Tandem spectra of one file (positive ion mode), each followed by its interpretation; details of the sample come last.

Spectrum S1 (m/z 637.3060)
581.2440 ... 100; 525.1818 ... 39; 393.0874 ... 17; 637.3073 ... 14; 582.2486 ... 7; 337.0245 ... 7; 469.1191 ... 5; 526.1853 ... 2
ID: Tentative composition C33H51O8P2+. This ion alone may not settle the call. (p = 0.63). Retention time: 7.9 min.
Peak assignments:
- 337.0245 C11H15O8P2+
- 393.0874 C15H23O8P2+
- 469.1191 C21H27O8P2+ (loss of C12H24)
- 525.1818 C25H35O8P2+ (loss of C8H16)
- 581.2440 C29H43O8P2+ (loss of C4H8)
- 637.3073 C33H51O8P2+ precursor

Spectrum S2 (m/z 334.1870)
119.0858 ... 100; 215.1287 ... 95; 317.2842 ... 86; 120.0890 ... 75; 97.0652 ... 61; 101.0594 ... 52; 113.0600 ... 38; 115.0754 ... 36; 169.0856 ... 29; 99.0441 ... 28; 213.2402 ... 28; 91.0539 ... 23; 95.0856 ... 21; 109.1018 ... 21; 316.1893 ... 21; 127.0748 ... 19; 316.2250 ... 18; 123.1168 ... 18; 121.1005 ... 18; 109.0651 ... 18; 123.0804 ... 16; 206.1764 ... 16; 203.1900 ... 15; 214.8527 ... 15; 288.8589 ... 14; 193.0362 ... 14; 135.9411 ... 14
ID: Tentative composition C15H28NO7+. This scan alone may not settle the call. (p = 0.88). Retention time: 7.1 min.
Peak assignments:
- 91.0539 C7H7+
- 95.0856 C7H11+
- 97.0652 C6H9O+
- 99.0441 C5H7O2+
- 101.0594 C5H9O2+
- 109.0651 C7H9O+
- 109.1018 C8H13+
- 113.0600 C6H9O2+
- 115.0754 C6H11O2+
- 119.0858 C9H11+
- 121.1005 C9H13+
- 123.0804 C8H11O+
- 123.1168 C9H15+
- 127.0748 C7H11O2+
- 169.0856 C9H13O3+ (loss of C6H15NO4)
- 215.1287 C11H19O4+ (loss of C4H9NO3)

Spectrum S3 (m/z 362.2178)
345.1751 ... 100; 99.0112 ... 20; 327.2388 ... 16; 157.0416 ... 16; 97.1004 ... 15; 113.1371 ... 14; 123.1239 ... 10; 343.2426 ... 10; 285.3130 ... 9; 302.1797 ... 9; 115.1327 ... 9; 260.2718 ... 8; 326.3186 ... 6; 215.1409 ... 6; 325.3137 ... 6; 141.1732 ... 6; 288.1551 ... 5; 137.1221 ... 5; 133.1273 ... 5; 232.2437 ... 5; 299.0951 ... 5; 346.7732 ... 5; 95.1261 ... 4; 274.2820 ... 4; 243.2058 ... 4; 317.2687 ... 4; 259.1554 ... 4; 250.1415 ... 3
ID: The ion is C17H32NO7+. This scan alone may not settle the call. Retention time: 7.4 min.

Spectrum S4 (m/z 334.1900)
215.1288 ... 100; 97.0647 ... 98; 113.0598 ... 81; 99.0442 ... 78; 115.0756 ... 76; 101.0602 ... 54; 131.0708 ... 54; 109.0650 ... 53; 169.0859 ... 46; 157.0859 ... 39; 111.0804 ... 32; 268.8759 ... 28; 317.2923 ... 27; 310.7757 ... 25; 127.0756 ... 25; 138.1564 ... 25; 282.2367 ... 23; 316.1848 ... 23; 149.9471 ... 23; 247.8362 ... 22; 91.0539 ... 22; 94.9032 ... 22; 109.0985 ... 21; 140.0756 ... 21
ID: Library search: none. No confident formula. Low-mass fragments fit 131.0708 C6H11O3+, 127.0756 C7H11O2+, 115.0756 C6H11O2+, 113.0598 C6H9O2+, 109.0650 C7H9O+, 101.0602 C5H9O2+, 99.0442 C5H7O2+, 91.0539 C7H7+. Retention time: 7.0 min.

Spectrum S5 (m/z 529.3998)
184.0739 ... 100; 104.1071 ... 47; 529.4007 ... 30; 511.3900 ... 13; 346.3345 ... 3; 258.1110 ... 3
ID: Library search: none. Tentative formulas, best first: C25H58N2O7P+, score 0.09. Precursor loses H2O to 511.3900. Low-mass fragments fit 104.1071 C5H14NO+. Retention time: 7.7 min.

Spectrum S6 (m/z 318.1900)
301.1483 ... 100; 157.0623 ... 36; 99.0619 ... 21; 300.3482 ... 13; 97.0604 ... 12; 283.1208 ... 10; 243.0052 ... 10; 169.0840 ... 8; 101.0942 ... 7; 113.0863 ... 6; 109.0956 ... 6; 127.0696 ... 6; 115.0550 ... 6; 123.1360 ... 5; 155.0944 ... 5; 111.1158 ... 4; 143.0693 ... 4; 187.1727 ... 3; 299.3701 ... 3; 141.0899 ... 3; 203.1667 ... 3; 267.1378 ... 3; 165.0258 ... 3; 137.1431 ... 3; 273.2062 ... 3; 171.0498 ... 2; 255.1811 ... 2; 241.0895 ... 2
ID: The ion is C15H28NO6+. This scan alone may not settle the call. Much of the strong signal is not assigned to this ion. Retention time: 7.1 min.

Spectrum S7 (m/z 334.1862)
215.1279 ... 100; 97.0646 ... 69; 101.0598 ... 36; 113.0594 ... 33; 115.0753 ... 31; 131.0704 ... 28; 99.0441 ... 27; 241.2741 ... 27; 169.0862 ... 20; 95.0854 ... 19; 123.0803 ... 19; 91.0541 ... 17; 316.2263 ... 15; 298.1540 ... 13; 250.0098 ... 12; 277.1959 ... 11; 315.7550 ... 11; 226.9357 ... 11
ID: C15H28NO7+; most likely C15H24O7 as [M+NH4]+. No structure assigned. This scan alone may not settle the call. (p = 0.75). Retention time: 7.3 min.
Peak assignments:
- 91.0541 C7H7+
- 95.0854 C7H11+
- 97.0646 C6H9O+
- 99.0441 C5H7O2+
- 101.0598 C5H9O2+
- 113.0594 C6H9O2+
- 115.0753 C6H11O2+
- 123.0803 C8H11O+
- 131.0704 C6H11O3+
- 169.0862 C9H13O3+ (loss of C6H15NO4)
- 215.1279 C11H19O4+ (loss of C4H9NO3)

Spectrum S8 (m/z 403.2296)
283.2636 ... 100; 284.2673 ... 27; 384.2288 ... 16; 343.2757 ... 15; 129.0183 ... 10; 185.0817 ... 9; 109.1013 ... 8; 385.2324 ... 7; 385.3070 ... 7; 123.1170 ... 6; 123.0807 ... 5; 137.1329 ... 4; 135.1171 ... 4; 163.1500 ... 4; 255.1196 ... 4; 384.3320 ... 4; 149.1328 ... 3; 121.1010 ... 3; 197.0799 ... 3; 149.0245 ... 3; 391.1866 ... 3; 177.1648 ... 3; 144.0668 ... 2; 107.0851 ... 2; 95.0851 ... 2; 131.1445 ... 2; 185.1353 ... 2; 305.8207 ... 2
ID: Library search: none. No confident formula. Low-mass fragments fit 123.1170 C9H15+, 109.1013 C8H13+. Retention time: 7.2 min.

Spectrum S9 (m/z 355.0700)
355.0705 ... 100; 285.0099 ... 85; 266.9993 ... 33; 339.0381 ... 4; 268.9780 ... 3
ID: Reads as siloxane background ion. (p = 0.95). Retention time: 7.5 min.

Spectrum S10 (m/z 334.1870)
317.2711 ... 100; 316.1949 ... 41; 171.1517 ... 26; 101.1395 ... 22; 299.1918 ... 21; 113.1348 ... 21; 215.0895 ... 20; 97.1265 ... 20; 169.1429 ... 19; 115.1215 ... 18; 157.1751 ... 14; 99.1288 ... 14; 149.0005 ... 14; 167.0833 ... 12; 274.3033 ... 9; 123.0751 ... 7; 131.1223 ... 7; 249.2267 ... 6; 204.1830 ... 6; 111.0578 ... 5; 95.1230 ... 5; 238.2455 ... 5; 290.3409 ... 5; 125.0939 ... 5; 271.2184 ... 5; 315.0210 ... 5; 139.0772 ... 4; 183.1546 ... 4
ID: Tentative composition C15H28NO7+. This scan alone may not settle the call. Retention time: 7.1 min.

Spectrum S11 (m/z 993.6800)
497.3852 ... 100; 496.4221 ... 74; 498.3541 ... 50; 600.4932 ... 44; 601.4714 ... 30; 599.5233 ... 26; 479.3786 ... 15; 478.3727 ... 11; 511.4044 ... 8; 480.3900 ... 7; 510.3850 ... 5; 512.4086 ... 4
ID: Tentative composition C48H101N2O14P2+. The selected precursor is its M+2 isotope peak. (p = 0.85). Retention time: 7.5 min.

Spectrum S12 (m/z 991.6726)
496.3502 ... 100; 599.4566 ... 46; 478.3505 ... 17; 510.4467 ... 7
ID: The ion is C48H101N2O14P2+. This scan alone may not settle the call. (p = 0.96). Retention time: 7.7 min.
Peak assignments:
- 496.3502 C24H50NO9+
- 599.4566 C31H69O6P2+

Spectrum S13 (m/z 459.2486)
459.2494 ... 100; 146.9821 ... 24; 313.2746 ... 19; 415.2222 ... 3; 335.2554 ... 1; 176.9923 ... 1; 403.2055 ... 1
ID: Tentatively C=COP(=O)(O)OCC(O)COC(=O)CCCCCCCCCCCCCCC or a related isomer (C21H41O7P, [M+Na]+). Likely class: Glycerophospholipids. (p = 0.51). Retention time: 7.7 min.
Peak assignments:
- 146.9821 C2H5NaO4P+
- 313.2746 C19H37O3+ (loss of C2H4NaO4P)
- 335.2554 C19H36NaO3+ (loss of C2H5O4P)
- 415.2222 C19H37NaO6P+ (loss of C2H4O)
- 459.2494 C21H41NaO7P+ precursor
Structure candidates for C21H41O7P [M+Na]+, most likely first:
- 25% C=COP(=O)(O)OCC(O)COC(=O)CCCCCCCCCCCCCCC
- 10% CCCCCCCCCCCCCCCC(=O)OCC(O)COP1(=O)OCCO1 (in silico)
- 65% other

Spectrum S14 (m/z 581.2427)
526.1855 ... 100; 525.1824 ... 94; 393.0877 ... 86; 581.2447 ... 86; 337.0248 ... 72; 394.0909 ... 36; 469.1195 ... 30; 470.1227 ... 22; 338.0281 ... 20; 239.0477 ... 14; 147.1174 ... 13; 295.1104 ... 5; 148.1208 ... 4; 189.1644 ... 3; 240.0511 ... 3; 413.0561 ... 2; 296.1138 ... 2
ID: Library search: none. No confident formula. Precursor loses C4H8 to 525.1824. Low-mass fragments fit 147.1174 C11H15+. Retention time: 8.0 min.

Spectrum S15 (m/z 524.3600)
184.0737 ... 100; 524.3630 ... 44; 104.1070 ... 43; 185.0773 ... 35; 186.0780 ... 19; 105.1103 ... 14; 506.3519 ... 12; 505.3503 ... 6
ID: Tentative composition C26H53NO7P+. The selected precursor is its M+2 isotope peak. (p = 0.81). Retention time: 7.8 min.

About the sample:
MS platform: LTQ Velos ETD
Preparation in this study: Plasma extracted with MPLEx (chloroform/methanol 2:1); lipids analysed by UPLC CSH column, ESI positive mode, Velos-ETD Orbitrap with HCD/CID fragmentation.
Run type: pooled QC
Method: LC-MS/MS lipidomics, positive mode
Data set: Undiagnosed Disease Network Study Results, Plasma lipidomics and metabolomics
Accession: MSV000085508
